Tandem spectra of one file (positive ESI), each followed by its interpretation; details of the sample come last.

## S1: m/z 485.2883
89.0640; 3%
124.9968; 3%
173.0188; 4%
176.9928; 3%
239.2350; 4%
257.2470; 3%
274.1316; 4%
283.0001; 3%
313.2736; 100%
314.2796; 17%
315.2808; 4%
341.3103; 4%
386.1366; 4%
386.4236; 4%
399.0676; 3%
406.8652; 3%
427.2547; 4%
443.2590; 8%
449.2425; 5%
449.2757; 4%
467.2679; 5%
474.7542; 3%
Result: Likely the lipid LPG 16:0 (C22H45O9P, [M+H]+). Elutes at 5.0 min.

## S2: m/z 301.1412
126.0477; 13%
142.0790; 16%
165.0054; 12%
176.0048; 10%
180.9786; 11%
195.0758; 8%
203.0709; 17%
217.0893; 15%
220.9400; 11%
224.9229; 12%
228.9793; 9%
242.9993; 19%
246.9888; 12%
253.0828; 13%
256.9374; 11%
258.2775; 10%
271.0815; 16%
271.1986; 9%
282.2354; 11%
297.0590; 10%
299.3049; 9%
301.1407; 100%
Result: Tentative composition C16H22NaO4+. This ion alone may not settle the call. Elutes at 5.0 min.

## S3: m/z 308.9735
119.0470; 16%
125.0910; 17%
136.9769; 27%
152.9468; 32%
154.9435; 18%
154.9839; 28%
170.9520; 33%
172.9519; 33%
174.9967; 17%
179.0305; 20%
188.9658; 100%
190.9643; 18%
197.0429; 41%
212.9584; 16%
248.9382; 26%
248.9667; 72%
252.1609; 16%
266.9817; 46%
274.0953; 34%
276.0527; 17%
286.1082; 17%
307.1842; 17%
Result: No confident formula. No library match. Elutes at 5.1 min.

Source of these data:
Source: Mus musculus
Instrument: Bruker impact HD (Q-TOF)
Study design: Untargeted metabolomics of maternal and fetal samples from mice at embryonic day 15.5 in a maternal immune stimulation (MIA) pregnancy model.
Time: embryonic day 15.5
Study: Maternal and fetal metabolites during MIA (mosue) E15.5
